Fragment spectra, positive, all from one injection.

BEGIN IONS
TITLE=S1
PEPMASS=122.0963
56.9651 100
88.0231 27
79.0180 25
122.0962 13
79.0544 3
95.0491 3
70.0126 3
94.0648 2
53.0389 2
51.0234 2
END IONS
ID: Tentative composition C8H12N+. The call may need more than this one scan. Some main peaks are unassigned, so the spectrum may be mixed. Retention 10.1 min.

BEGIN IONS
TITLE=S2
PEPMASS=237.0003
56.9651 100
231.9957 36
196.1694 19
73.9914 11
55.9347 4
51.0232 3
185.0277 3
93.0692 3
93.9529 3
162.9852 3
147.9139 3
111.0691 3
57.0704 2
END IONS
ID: Probably not a sample metabolite as such: calcium adduct ion, CaC8H9N2O2S+. Retention 10.1 min.

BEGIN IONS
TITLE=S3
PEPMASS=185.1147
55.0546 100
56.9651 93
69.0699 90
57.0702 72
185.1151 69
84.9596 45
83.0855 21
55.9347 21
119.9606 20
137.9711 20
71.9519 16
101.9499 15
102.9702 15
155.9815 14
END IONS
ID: Low-mass fragments fit 57.0702 C4H9+. Retention 10.1 min.

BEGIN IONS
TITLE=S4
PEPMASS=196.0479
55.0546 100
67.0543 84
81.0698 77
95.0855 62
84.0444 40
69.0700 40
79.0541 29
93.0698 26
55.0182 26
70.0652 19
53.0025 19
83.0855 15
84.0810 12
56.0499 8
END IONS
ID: Low-mass fragments fit 84.0444 C4H6NO+, 56.0499 C3H6N+, 55.0182 C3H3O+. Retention 10.1 min.

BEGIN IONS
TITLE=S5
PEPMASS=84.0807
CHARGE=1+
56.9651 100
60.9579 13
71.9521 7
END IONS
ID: Likely inorganic or metal-containing ion. Retention 10.1 min.

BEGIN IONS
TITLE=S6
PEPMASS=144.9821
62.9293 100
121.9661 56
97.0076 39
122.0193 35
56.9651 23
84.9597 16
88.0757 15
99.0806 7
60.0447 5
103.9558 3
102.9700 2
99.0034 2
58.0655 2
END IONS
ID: Likely inorganic or metal-containing ion. This scan alone may not settle the call. Retention 10.1 min.

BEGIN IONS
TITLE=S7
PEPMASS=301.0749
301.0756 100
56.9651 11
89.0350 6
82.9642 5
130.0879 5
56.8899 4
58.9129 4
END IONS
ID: Ion formula C18H15NaOP+; adduct and structure open. Another ion of the same compound would help confirm this. Retention 10.2 min.

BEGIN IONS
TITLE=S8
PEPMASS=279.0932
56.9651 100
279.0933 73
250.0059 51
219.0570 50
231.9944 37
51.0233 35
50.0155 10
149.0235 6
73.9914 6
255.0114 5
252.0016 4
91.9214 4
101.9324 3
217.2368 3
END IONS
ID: Ion formula C18H16OP+; adduct and structure open. Some main peaks are unassigned, so the spectrum may be mixed. Retention 10.2 min.

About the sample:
Organism: Homo sapiens
Mass spectrometer: Q Exactive
Study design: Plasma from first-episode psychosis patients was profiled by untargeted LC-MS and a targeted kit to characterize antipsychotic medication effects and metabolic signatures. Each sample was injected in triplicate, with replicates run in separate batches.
Clinical group: first episode psychosis
Material: plasma
Title: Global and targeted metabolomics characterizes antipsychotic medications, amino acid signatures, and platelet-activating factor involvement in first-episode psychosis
